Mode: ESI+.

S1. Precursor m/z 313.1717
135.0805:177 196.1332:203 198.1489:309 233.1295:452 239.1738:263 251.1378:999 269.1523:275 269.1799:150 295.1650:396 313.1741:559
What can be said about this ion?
Precursor loses C2H2O3 to 239.1738. Elutes at 2.9 min.

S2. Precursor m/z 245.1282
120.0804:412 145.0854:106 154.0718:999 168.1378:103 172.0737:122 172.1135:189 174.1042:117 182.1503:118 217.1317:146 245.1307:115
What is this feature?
Ion C14H17N2O2+, likely [M+H]+ of C14H16N2O2; structure open. Some main peaks are unassigned, so the spectrum may be mixed. Elutes at 3.0 min.

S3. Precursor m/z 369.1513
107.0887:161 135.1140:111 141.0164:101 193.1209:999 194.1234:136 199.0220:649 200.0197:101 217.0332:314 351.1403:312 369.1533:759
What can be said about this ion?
Ion formula probably C16H26NaO8+. Elutes at 3.4 min.
Fragment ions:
141.0164 = C4H6NaO4+
193.1209 = C10H18NaO2+
351.1403 = C16H24NaO7+ loss of H2O
369.1533 = precursor

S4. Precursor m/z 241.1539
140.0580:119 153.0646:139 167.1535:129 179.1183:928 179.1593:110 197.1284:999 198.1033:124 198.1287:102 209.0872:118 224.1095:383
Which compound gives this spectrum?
Ion C12H21N2O3+, likely [M+H]+ of C12H20N2O3; structure open. A better scan would help confirm this. Elutes at 2.8 min.
Fragment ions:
153.0646 = C7H9N2O2+ loss of C5H12O
167.1535 = C10H19N2+ loss of C2H2O3
179.1183 = C10H15N2O+ loss of C2H6O2
197.1284 = C10H17N2O2+ loss of C2H4O

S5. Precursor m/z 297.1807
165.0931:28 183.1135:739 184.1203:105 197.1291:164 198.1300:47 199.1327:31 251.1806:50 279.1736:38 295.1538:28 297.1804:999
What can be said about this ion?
Ion C15H25N2O4+, likely [M+H]+ of C15H24N2O4; structure open. Elutes at 3.2 min.
Fragment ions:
183.1135 = C9H15N2O2+
197.1291 = C10H17N2O2+
297.1804 = precursor

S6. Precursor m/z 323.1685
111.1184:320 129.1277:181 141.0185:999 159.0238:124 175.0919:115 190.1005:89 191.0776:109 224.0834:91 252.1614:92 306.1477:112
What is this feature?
Ion formula probably C14H27O8+. Elutes at 2.9 min.
Fragment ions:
129.1277 = C8H17O+
141.0185 = C6H5O4+

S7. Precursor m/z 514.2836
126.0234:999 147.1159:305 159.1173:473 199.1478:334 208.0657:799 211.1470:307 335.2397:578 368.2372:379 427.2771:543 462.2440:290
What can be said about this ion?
Ion C26H44NO7S+, likely [M+H]+ of C26H43NO7S; structure open. Class: Steroids and steroid derivatives. Elutes at 3.6 min.
Fragment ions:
126.0234 = C2H8NO3S+
147.1159 = C11H15+
159.1173 = C12H15+
199.1478 = C15H19+
208.0657 = C7H14NO4S+
211.1470 = C16H19+
Chance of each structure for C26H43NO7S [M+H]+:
CC(CCC(=O)NCCS(=O)(=O)O)C1CCC2C3C(=O)C(O)C4CC(O)CCC4(C)C3CCC12C (in silico) 0.06
CC(CCC(=O)NCCS(=O)(=O)O)C1CCC2C3C(O)C=C4CC(O)CCC4(C)C3CC(O)C12C (in silico) 0.04
something else 0.90

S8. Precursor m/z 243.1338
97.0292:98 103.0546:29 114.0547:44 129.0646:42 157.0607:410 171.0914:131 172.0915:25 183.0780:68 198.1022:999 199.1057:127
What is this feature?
Ion formula probably C11H19N2O4+. Some main peaks are unassigned, so the spectrum may be mixed. Elutes at 2.6 min.

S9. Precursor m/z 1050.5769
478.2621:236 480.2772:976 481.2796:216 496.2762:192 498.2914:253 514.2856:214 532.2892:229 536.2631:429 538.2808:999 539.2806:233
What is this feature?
Ion formula probably C52H92NO16S2+. This ion alone may not settle the call. Elutes at 4.0 min.

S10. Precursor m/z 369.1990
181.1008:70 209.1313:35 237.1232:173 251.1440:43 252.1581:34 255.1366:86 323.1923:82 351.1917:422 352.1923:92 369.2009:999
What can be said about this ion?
Ranked ion formulas (unconfirmed): C16H30N2NaO6+ (63% of fragment height). Precursor loses CH2O2 to 323.1923. Elutes at 3.2 min.

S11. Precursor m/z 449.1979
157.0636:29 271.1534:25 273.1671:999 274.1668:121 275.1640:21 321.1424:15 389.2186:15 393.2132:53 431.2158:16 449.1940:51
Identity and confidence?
Ion C18H34NaO11+, likely [M+Na]+ of C18H34O11; structure open. Elutes at 3.0 min.
Fragment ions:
273.1671 = C12H26NaO5+
449.1940 = precursor

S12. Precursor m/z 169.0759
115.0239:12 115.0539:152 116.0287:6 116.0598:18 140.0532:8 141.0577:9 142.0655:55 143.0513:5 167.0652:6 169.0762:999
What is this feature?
Tentatively Norharman, c1ccc2c(c1)[nH]c1cnccc12 (C11H8N2, [M+H]+). Class: Indoles and derivatives. Elutes at 2.7 min.
Fragment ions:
115.0539 = C9H7+ loss of C2H2N2
142.0655 = C10H8N+ loss of HCN
169.0762 = precursor
Chance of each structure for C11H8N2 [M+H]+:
Norharman, c1ccc2c(c1)[nH]c1cnccc12 0.58
5-Carboline, c1ccc2c(c1)[nH]c1ccncc12 0.05
something else 0.37

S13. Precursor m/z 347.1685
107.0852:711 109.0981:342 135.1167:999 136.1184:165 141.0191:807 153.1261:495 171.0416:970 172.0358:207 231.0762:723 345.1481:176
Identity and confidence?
Ion formula probably C16H27O8+. A better scan would help confirm this. Elutes at 3.4 min.
Fragment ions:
107.0852 = C8H11+
135.1167 = C10H15+
141.0191 = C6H5O4+
153.1261 = C10H17O+

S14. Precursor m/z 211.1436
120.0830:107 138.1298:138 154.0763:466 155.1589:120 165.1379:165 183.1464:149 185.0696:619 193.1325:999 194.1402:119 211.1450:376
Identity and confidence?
Ion C11H19N2O2+, likely [M+H]+ of C11H18N2O2; structure open. Elutes at 2.7 min.

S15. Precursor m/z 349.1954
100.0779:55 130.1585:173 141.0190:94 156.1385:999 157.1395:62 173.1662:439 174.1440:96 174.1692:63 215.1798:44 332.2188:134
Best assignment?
Precursor loses C6H8O6 to 173.1662. Fragments with one fitting formula: 173.1662 C9H21N2O+, 130.1585 C8H20N+. Elutes at 3.7 min.

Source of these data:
Source given for the study: animalia
Acquired on: maXis
Preparation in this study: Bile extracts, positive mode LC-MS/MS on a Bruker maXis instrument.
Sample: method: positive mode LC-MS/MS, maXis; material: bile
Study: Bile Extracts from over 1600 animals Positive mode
